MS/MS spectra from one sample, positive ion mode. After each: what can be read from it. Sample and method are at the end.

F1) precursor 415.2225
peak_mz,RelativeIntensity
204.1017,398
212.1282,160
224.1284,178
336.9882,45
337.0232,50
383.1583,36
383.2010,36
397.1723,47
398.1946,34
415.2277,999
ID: Ranked ion formulas (unconfirmed): C23H31N2O5+ (score 0.80, explains 60%). Top candidate: [M+H]+ of C23H30N2O5. Under C23H31N2O5+: main product ions: 398.1946 C23H28NO5+, 224.1284 C12H18NO3+, 212.1282 C11H18NO3+, 204.1017 C12H14NO2+. Eluted at 183 s.

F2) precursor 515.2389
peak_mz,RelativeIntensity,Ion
85.0289,34,C4H5O2+
158.0965,70,C11H12N+
166.0863,152,C9H12NO2+
170.0965,59,C12H12N+
291.1490,20,C19H19N2O+
323.1751,103,C20H23N2O2+ (C7H12O6 lost)
335.1740,27,C21H23N2O2+ (C6H12O6 lost)
337.1909,85,C21H25N2O2+ (C6H10O6 lost)
353.1856,285,C21H25N2O3+ (C6H10O5 lost)
515.2387,999,precursor
ID: [M+H]+ of C27H34N2O8; a weak lead is CC=C1CN2C3CC1C(COC1OC(CO)C(O)C(O)C1O)(C(=O)OC)C2Cc1c3[nH]c2ccccc12 or something close to it. Eluted at 183 s.
Structure candidates for C27H34N2O8 [M+H]+, most likely first: 0.55 CC=C1CN2C3CC1C(COC1OC(CO)C(O)C(O)C1O)(C(=O)OC)C2Cc1c3[nH]c2ccccc12; 0.45 other

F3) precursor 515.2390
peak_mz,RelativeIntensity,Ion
85.0289,36,C4H5O2+
158.0965,64,C11H12N+
166.0864,135,C9H12NO2+
170.0963,59,C12H12N+
291.1498,29,C19H19N2O+
323.1751,106,C20H23N2O2+ (C7H12O6 lost)
335.1767,22,C21H23N2O2+ (C6H12O6 lost)
337.1908,94,C21H25N2O2+ (C6H10O6 lost)
353.1858,275,C21H25N2O3+ (C6H10O5 lost)
515.2389,999,precursor
ID: [M+H]+ of C27H34N2O8; a weak lead is CC=C1CN2C3CC1C(COC1OC(CO)C(O)C(O)C1O)(C(=O)OC)C2Cc1c3[nH]c2ccccc12 or something close to it. Eluted at 185 s.
Structure candidates for C27H34N2O8 [M+H]+, most likely first: 0.55 CC=C1CN2C3CC1C(COC1OC(CO)C(O)C(O)C1O)(C(=O)OC)C2Cc1c3[nH]c2ccccc12; 0.45 other

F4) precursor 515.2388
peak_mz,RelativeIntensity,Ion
85.0289,40,C4H5O2+
144.0807,22,C10H10N+
158.0965,74,C11H12N+
166.0863,144,C9H12NO2+
170.0965,59,C12H12N+
323.1747,103,C20H23N2O2+ (C7H12O6 lost)
335.1755,30,C21H23N2O2+ (C6H12O6 lost)
337.1905,114,C21H25N2O2+ (C6H10O6 lost)
353.1857,324,C21H25N2O3+ (C6H10O5 lost)
515.2387,999,precursor
ID: [M+H]+ of C27H34N2O8; a weak lead is CC=C1CN2C3CC1C(COC1OC(CO)C(O)C(O)C1O)(C(=O)OC)C2Cc1c3[nH]c2ccccc12 or something close to it. Eluted at 186 s.
Structure candidates for C27H34N2O8 [M+H]+, most likely first: 0.55 CC=C1CN2C3CC1C(COC1OC(CO)C(O)C(O)C1O)(C(=O)OC)C2Cc1c3[nH]c2ccccc12; 0.45 other

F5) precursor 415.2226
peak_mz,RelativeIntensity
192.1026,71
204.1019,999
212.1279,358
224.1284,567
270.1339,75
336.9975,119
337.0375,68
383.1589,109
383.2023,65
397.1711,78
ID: Ranked ion formulas (unconfirmed): C23H31N2O5+ (score 0.45, explains 62%). Eluted at 187 s.

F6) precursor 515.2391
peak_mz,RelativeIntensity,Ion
85.0290,32,C4H5O2+
144.0807,25,C10H10N+
158.0965,77,C11H12N+
166.0862,167,C9H12NO2+
170.0964,58,C12H12N+
323.1749,104,C20H23N2O2+ (C7H12O6 lost)
335.1757,27,C21H23N2O2+ (C6H12O6 lost)
337.1906,116,C21H25N2O2+ (C6H10O6 lost)
353.1856,317,C21H25N2O3+ (C6H10O5 lost)
515.2386,999,precursor
ID: [M+H]+ of C27H34N2O8; a weak lead is CC=C1CN2C3CC1C(COC1OC(CO)C(O)C(O)C1O)(C(=O)OC)C2Cc1c3[nH]c2ccccc12 or something close to it. Eluted at 187 s.
Structure candidates for C27H34N2O8 [M+H]+, most likely first: 0.55 CC=C1CN2C3CC1C(COC1OC(CO)C(O)C(O)C1O)(C(=O)OC)C2Cc1c3[nH]c2ccccc12; 0.45 other

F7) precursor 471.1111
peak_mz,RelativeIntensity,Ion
317.0839,122,C11H18NaO9+ (C7H6O4 lost)
321.0579,21,
337.0157,12,
339.0675,17,
353.1866,11,
365.1052,165,
453.0999,999,C18H22NaO12+ (H2O lost)
471.1109,268,precursor
ID: Ion C18H24NaO13+, likely [M+Na]+ of C18H24O13; structure open. A better scan would help confirm this. Eluted at 188 s.

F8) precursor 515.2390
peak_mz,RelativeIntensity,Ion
85.0289,39,C4H5O2+
158.0964,60,C11H12N+
166.0862,162,C9H12NO2+
170.0963,61,C12H12N+
291.1489,23,C19H19N2O+
323.1752,97,C20H23N2O2+ (C7H12O6 lost)
335.1758,26,C21H23N2O2+ (C6H12O6 lost)
337.1907,115,C21H25N2O2+ (C6H10O6 lost)
353.1856,307,C21H25N2O3+ (C6H10O5 lost)
515.2388,999,precursor
ID: [M+H]+ of C27H34N2O8; a weak lead is CC=C1CN2C3CC1C(COC1OC(CO)C(O)C(O)C1O)(C(=O)OC)C2Cc1c3[nH]c2ccccc12 or something close to it. Eluted at 188 s.
Structure candidates for C27H34N2O8 [M+H]+, most likely first: 0.55 CC=C1CN2C3CC1C(COC1OC(CO)C(O)C(O)C1O)(C(=O)OC)C2Cc1c3[nH]c2ccccc12; 0.45 other

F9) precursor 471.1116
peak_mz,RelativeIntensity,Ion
110.0965,14,
317.0840,123,C11H18NaO9+ (C7H6O4 lost)
321.0577,18,
339.0677,14,
365.1052,300,
411.1914,14,
453.1000,999,C18H22NaO12+ (H2O lost)
471.1109,271,precursor
ID: Ion C18H24NaO13+, likely [M+Na]+ of C18H24O13; structure open. A better scan would help confirm this. Eluted at 189 s.

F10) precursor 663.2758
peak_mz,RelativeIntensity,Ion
319.1431,52,C20H19N2O2+
336.9923,48,
351.1689,87,C21H23N2O3+
429.1825,85,
447.1914,229,C23H29NO8+•
465.2012,717,C26H29N2O6+ (C6H14O7 lost)
513.2236,230,C27H33N2O8+ (C5H10O5 lost)
609.2446,59,C32H37N2O10+ (3 H2O lost)
627.2532,243,C32H39N2O11+ (2 H2O lost)
645.2643,999,C32H41N2O12+ (H2O lost)
ID: Best ion formula, uncertain: C32H43N2O13+. Eluted at 189 s.

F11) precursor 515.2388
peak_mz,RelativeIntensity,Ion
85.0290,29,C4H5O2+
158.0964,64,C11H12N+
166.0862,168,C9H12NO2+
170.0963,57,C12H12N+
291.1493,24,C19H19N2O+
323.1753,103,C20H23N2O2+ (C7H12O6 lost)
335.1758,27,C21H23N2O2+ (C6H12O6 lost)
337.1907,100,C21H25N2O2+ (C6H10O6 lost)
353.1856,313,C21H25N2O3+ (C6H10O5 lost)
515.2386,999,precursor
ID: [M+H]+ of C27H34N2O8; a weak lead is CC=C1CN2C3CC1C(COC1OC(CO)C(O)C(O)C1O)(C(=O)OC)C2Cc1c3[nH]c2ccccc12 or something close to it. Eluted at 190 s.
Structure candidates for C27H34N2O8 [M+H]+, most likely first: 0.55 CC=C1CN2C3CC1C(COC1OC(CO)C(O)C(O)C1O)(C(=O)OC)C2Cc1c3[nH]c2ccccc12; 0.45 other

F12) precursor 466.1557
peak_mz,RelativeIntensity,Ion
57.0342,14,
73.0291,42,C3H5O2+
85.0289,133,C4H5O2+
97.0288,56,C5H5O2+
107.0494,999,C7H7O+
115.0391,53,C5H7O3+
127.0389,60,C6H7O3+
145.0495,134,C6H9O4+
155.0337,110,C7H7O4+
163.0597,41,C6H11O5+
ID: The ion is C18H28NO13+. A better scan would help confirm this. Eluted at 190 s.

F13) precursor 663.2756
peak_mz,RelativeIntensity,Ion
183.1011,62,C10H15O3+
319.1444,59,C20H19N2O2+
351.1704,127,C21H23N2O3+
429.1801,87,
447.1908,288,C23H29NO8+•
465.2020,838,C26H29N2O6+ (C6H14O7 lost)
513.2209,335,C24H35NO11+•
609.2429,80,C32H37N2O10+ (3 H2O lost)
627.2548,280,C32H39N2O11+ (2 H2O lost)
645.2644,999,C32H41N2O12+ (H2O lost)
ID: Best ion formula, uncertain: C32H43N2O13+. Eluted at 190 s.

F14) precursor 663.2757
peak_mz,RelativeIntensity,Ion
319.1448,44,C20H19N2O2+
351.1699,96,C21H23N2O3+
417.1815,44,
429.1792,49,
447.1901,131,C23H29NO8+•
465.2017,524,C26H29N2O6+ (C6H14O7 lost)
513.2227,268,C27H33N2O8+ (C5H10O5 lost)
609.2476,83,C32H37N2O10+ (3 H2O lost)
627.2551,300,C32H39N2O11+ (2 H2O lost)
645.2653,999,C32H41N2O12+ (H2O lost)
ID: Best ion formula, uncertain: C32H43N2O13+. Eluted at 192 s.

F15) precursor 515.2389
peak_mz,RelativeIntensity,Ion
85.0288,42,C4H5O2+
158.0964,68,C11H12N+
166.0862,162,C9H12NO2+
170.0963,60,C12H12N+
291.1491,26,C19H19N2O+
323.1751,109,C20H23N2O2+ (C7H12O6 lost)
335.1739,23,
337.1906,101,C21H25N2O2+ (C6H10O6 lost)
353.1856,301,C21H25N2O3+ (C6H10O5 lost)
515.2386,999,precursor
ID: [M+H]+ of C27H34N2O8; a weak lead is CC=C1CN2C3CC1C(COC1OC(CO)C(O)C(O)C1O)(C(=O)OC)C2Cc1c3[nH]c2ccccc12 or something close to it. Eluted at 192 s.
Structure candidates for C27H34N2O8 [M+H]+, most likely first: 0.55 CC=C1CN2C3CC1C(COC1OC(CO)C(O)C(O)C1O)(C(=O)OC)C2Cc1c3[nH]c2ccccc12; 0.45 other

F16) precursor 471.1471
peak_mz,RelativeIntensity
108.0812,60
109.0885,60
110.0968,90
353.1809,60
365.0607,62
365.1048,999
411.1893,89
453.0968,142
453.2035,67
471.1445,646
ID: By mass alone: 110.0968 C7H12N+, 108.0812 C7H10N+. Eluted at 192 s.

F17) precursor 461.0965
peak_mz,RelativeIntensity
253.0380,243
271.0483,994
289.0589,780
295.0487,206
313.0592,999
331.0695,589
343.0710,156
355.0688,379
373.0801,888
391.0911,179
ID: Reads as metal adduct ion. Eluted at 192 s.

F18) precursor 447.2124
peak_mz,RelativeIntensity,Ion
192.1019,51,C11H14NO2+
204.1018,112,C12H14NO2+
224.1282,432,C12H18NO3+
224.1485,33,C9H22NO5+
242.1387,189,C12H20NO4+
267.1501,79,C17H19N2O+ (C6H12O6 lost)
336.9859,34,
337.0184,32,
429.2015,112,C23H29N2O6+ (H2O lost)
447.2144,999,precursor
ID: Ion C23H31N2O7+, likely [M+H]+ of C23H30N2O7; structure open. Eluted at 193 s.

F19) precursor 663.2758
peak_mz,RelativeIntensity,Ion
105.0702,78,C8H9+
133.0650,72,C9H9O+
351.1709,77,C21H23N2O3+
417.1787,62,
447.1896,79,
465.2013,480,C26H29N2O6+ (C6H14O7 lost)
513.2239,269,C27H33N2O8+ (C5H10O5 lost)
609.2456,139,C32H37N2O10+ (3 H2O lost)
627.2545,388,C32H39N2O11+ (2 H2O lost)
645.2648,999,C32H41N2O12+ (H2O lost)
ID: Best ion formula, uncertain: C32H43N2O13+. Eluted at 193 s.

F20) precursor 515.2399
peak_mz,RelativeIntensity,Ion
85.0289,40,C4H5O2+
158.0964,53,C11H12N+
166.0862,167,C9H12NO2+
170.0964,54,C12H12N+
291.1491,26,C19H19N2O+
323.1749,100,C20H23N2O2+ (C7H12O6 lost)
335.1754,28,C21H23N2O2+ (C6H12O6 lost)
337.1903,106,C21H25N2O2+ (C6H10O6 lost)
353.1855,305,C21H25N2O3+ (C6H10O5 lost)
515.2386,999,precursor
ID: [M+H]+ of C27H34N2O8; a weak lead is CC=C1CN2C3CC1C(COC1OC(CO)C(O)C(O)C1O)(C(=O)OC)C2Cc1c3[nH]c2ccccc12 or something close to it. Eluted at 193 s.
Structure candidates for C27H34N2O8 [M+H]+, most likely first: 0.55 CC=C1CN2C3CC1C(COC1OC(CO)C(O)C(O)C1O)(C(=O)OC)C2Cc1c3[nH]c2ccccc12; 0.45 other

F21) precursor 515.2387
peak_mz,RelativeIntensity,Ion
85.0288,38,C4H5O2+
158.0964,59,C11H12N+
166.0862,164,C9H12NO2+
170.0962,59,C12H12N+
291.1486,22,C19H19N2O+
323.1750,103,C20H23N2O2+ (C7H12O6 lost)
335.1755,25,C21H23N2O2+ (C6H12O6 lost)
337.1906,87,C21H25N2O2+ (C6H10O6 lost)
353.1855,311,C21H25N2O3+ (C6H10O5 lost)
515.2386,999,precursor
ID: [M+H]+ of C27H34N2O8; a weak lead is CC=C1CN2C3CC1C(COC1OC(CO)C(O)C(O)C1O)(C(=O)OC)C2Cc1c3[nH]c2ccccc12 or something close to it. Eluted at 195 s.
Structure candidates for C27H34N2O8 [M+H]+, most likely first: 0.55 CC=C1CN2C3CC1C(COC1OC(CO)C(O)C(O)C1O)(C(=O)OC)C2Cc1c3[nH]c2ccccc12; 0.45 other

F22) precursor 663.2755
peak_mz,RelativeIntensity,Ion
105.0703,71,C8H9+
133.0652,51,C9H9O+
351.1709,105,C21H23N2O3+
417.1829,91,
447.1933,117,
465.2011,496,C26H29N2O6+ (C6H14O7 lost)
513.2227,284,C27H33N2O8+ (C5H10O5 lost)
609.2435,167,C32H37N2O10+ (3 H2O lost)
627.2535,578,C32H39N2O11+ (2 H2O lost)
645.2650,999,C32H41N2O12+ (H2O lost)
ID: Best ion formula, uncertain: C32H43N2O13+. Eluted at 196 s.

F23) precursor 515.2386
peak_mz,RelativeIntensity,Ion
85.0289,35,C4H5O2+
158.0962,68,C11H12N+
166.0862,147,C9H12NO2+
170.0963,57,C12H12N+
291.1491,26,C19H19N2O+
323.1750,103,C20H23N2O2+ (C7H12O6 lost)
335.1748,29,C21H23N2O2+ (C6H12O6 lost)
337.1907,103,C21H25N2O2+ (C6H10O6 lost)
353.1856,299,C21H25N2O3+ (C6H10O5 lost)
515.2387,999,precursor
ID: [M+H]+ of C27H34N2O8; a weak lead is CC=C1CN2C3CC1C(COC1OC(CO)C(O)C(O)C1O)(C(=O)OC)C2Cc1c3[nH]c2ccccc12 or something close to it. Eluted at 196 s.
Structure candidates for C27H34N2O8 [M+H]+, most likely first: 0.55 CC=C1CN2C3CC1C(COC1OC(CO)C(O)C(O)C1O)(C(=O)OC)C2Cc1c3[nH]c2ccccc12; 0.45 other

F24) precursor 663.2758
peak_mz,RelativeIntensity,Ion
351.1689,87,C21H23N2O3+
417.1795,66,
447.1906,95,
465.2030,405,C26H29N2O6+ (C6H14O7 lost)
513.2249,198,C27H33N2O8+ (C5H10O5 lost)
609.2436,131,C32H37N2O10+ (3 H2O lost)
627.2552,525,C32H39N2O11+ (2 H2O lost)
645.1575,66,
645.2646,999,C32H41N2O12+ (H2O lost)
663.2768,63,precursor
ID: Best ion formula, uncertain: C32H43N2O13+. Eluted at 197 s.

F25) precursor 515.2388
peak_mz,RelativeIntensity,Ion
85.0290,38,C4H5O2+
127.0391,22,C6H7O3+
158.0964,63,C11H12N+
166.0862,159,C9H12NO2+
170.0963,56,C12H12N+
323.1748,101,C20H23N2O2+ (C7H12O6 lost)
335.1742,27,C21H23N2O2+ (C6H12O6 lost)
337.1907,99,C21H25N2O2+ (C6H10O6 lost)
353.1856,298,C21H25N2O3+ (C6H10O5 lost)
515.2388,999,precursor
ID: [M+H]+ of C27H34N2O8; a weak lead is CC=C1CN2C3CC1C(COC1OC(CO)C(O)C(O)C1O)(C(=O)OC)C2Cc1c3[nH]c2ccccc12 or something close to it. Eluted at 197 s.
Structure candidates for C27H34N2O8 [M+H]+, most likely first: 0.55 CC=C1CN2C3CC1C(COC1OC(CO)C(O)C(O)C1O)(C(=O)OC)C2Cc1c3[nH]c2ccccc12; 0.45 other

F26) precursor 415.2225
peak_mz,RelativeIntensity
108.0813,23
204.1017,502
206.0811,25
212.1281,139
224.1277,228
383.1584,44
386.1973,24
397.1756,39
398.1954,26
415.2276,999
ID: Ranked ion formulas (unconfirmed): C23H31N2O5+ (score 0.70, explains 73%). Top candidate: [M+H]+ of C23H30N2O5. Under C23H31N2O5+: assigned ions: 398.1954 C23H28NO5+, 386.1973 C22H28NO5+, 224.1277 C12H18NO3+, 212.1281 C11H18NO3+, 206.0811 C11H12NO3+, 204.1017 C12H14NO2+, 108.0813 C7H10N+. Eluted at 198 s.

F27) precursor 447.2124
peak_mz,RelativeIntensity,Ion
192.1012,97,C11H14NO2+
194.1175,23,C11H16NO2+
204.1018,85,C12H14NO2+
210.1121,24,C11H16NO3+
212.1277,23,C11H18NO3+
224.1280,525,C12H18NO3+
242.1383,168,C12H20NO4+
337.0227,23,
429.2020,111,C23H29N2O6+ (H2O lost)
447.2133,999,precursor
ID: Ion C23H31N2O7+, likely [M+H]+ of C23H30N2O7; structure open. Eluted at 198 s.

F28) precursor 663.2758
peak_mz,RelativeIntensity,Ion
319.1453,66,C20H19N2O2+
351.1708,77,C21H23N2O3+
417.1812,68,
447.1943,115,
465.2020,817,C26H29N2O6+ (C6H14O7 lost)
513.2224,277,C27H33N2O8+ (C5H10O5 lost)
609.2467,160,C32H37N2O10+ (3 H2O lost)
627.2542,380,C32H39N2O11+ (2 H2O lost)
645.2646,999,C32H41N2O12+ (H2O lost)
645.3683,61,
ID: Best ion formula, uncertain: C32H43N2O13+. Eluted at 198 s.

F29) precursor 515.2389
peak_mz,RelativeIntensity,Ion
85.0289,42,C4H5O2+
158.0963,63,C11H12N+
166.0862,163,C9H12NO2+
170.0963,57,C12H12N+
291.1483,25,C19H19N2O+
323.1751,106,C20H23N2O2+ (C7H12O6 lost)
335.1760,27,C21H23N2O2+ (C6H12O6 lost)
337.1904,96,C21H25N2O2+ (C6H10O6 lost)
353.1856,301,C21H25N2O3+ (C6H10O5 lost)
515.2386,999,precursor
ID: [M+H]+ of C27H34N2O8; a weak lead is CC=C1CN2C3CC1C(COC1OC(CO)C(O)C(O)C1O)(C(=O)OC)C2Cc1c3[nH]c2ccccc12 or something close to it. Eluted at 199 s.
Structure candidates for C27H34N2O8 [M+H]+, most likely first: 0.55 CC=C1CN2C3CC1C(COC1OC(CO)C(O)C(O)C1O)(C(=O)OC)C2Cc1c3[nH]c2ccccc12; 0.45 other

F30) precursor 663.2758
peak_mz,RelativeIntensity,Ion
105.0704,77,C8H9+
319.1443,72,C20H19N2O2+
337.0083,66,
351.1709,90,C21H23N2O3+
447.1917,145,
465.2021,840,C26H29N2O6+ (C6H14O7 lost)
513.2228,201,C27H33N2O8+ (C5H10O5 lost)
627.2556,334,C32H39N2O11+ (2 H2O lost)
645.2654,999,C32H41N2O12+ (H2O lost)
663.2673,52,
ID: Best ion formula, uncertain: C32H43N2O13+. Eluted at 200 s.

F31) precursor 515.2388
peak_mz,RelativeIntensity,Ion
85.0290,36,C4H5O2+
158.0966,66,C11H12N+
166.0863,155,C9H12NO2+
170.0963,58,C12H12N+
291.1488,26,C19H19N2O+
323.1750,101,C20H23N2O2+ (C7H12O6 lost)
335.1742,26,C21H23N2O2+ (C6H12O6 lost)
337.1905,93,C21H25N2O2+ (C6H10O6 lost)
353.1857,302,C21H25N2O3+ (C6H10O5 lost)
515.2387,999,precursor
ID: [M+H]+ of C27H34N2O8; a weak lead is CC=C1CN2C3CC1C(COC1OC(CO)C(O)C(O)C1O)(C(=O)OC)C2Cc1c3[nH]c2ccccc12 or something close to it. Eluted at 200 s.
Structure candidates for C27H34N2O8 [M+H]+, most likely first: 0.55 CC=C1CN2C3CC1C(COC1OC(CO)C(O)C(O)C1O)(C(=O)OC)C2Cc1c3[nH]c2ccccc12; 0.45 other

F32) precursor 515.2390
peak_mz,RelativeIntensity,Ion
85.0289,32,C4H5O2+
158.0964,59,C11H12N+
166.0862,144,C9H12NO2+
170.0965,55,C12H12N+
291.1490,26,C19H19N2O+
323.1753,90,C20H23N2O2+ (C7H12O6 lost)
335.1760,27,C21H23N2O2+ (C6H12O6 lost)
337.1909,97,C21H25N2O2+ (C6H10O6 lost)
353.1857,285,C21H25N2O3+ (C6H10O5 lost)
515.2387,999,precursor
ID: [M+H]+ of C27H34N2O8; a weak lead is CC=C1CN2C3CC1C(COC1OC(CO)C(O)C(O)C1O)(C(=O)OC)C2Cc1c3[nH]c2ccccc12 or something close to it. Eluted at 201 s.
Structure candidates for C27H34N2O8 [M+H]+, most likely first: 0.55 CC=C1CN2C3CC1C(COC1OC(CO)C(O)C(O)C1O)(C(=O)OC)C2Cc1c3[nH]c2ccccc12; 0.45 other

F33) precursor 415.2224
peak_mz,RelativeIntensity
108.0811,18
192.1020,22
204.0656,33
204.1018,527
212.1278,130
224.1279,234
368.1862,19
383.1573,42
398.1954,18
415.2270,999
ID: Ranked ion formulas (unconfirmed): C23H31N2O5+ (score 0.74, explains 85%). Top candidate: [M+H]+ of C23H30N2O5. Under C23H31N2O5+: fragment formulas: 224.1279 C12H18NO3+, 212.1278 C11H18NO3+, 204.1018 C12H14NO2+, 204.0656 C11H10NO3+, 192.1020 C11H14NO2+. Eluted at 201 s.

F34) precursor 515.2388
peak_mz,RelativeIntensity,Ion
85.0289,31,C4H5O2+
156.0804,22,C11H10N+
158.0964,63,C11H12N+
166.0862,158,C9H12NO2+
170.0963,44,C12H12N+
291.1487,26,C19H19N2O+
323.1751,107,C20H23N2O2+ (C7H12O6 lost)
337.1907,104,C21H25N2O2+ (C6H10O6 lost)
353.1857,304,C21H25N2O3+ (C6H10O5 lost)
515.2387,999,precursor
ID: [M+H]+ of C27H34N2O8; a weak lead is CC=C1CN2C3CC1C(COC1OC(CO)C(O)C(O)C1O)(C(=O)OC)C2Cc1c3[nH]c2ccccc12 or something close to it. Eluted at 202 s.
Structure candidates for C27H34N2O8 [M+H]+, most likely first: 0.55 CC=C1CN2C3CC1C(COC1OC(CO)C(O)C(O)C1O)(C(=O)OC)C2Cc1c3[nH]c2ccccc12; 0.45 other

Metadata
Sample origin: Ochrosia elliptica
Instrument: Orbitrap Fusion
This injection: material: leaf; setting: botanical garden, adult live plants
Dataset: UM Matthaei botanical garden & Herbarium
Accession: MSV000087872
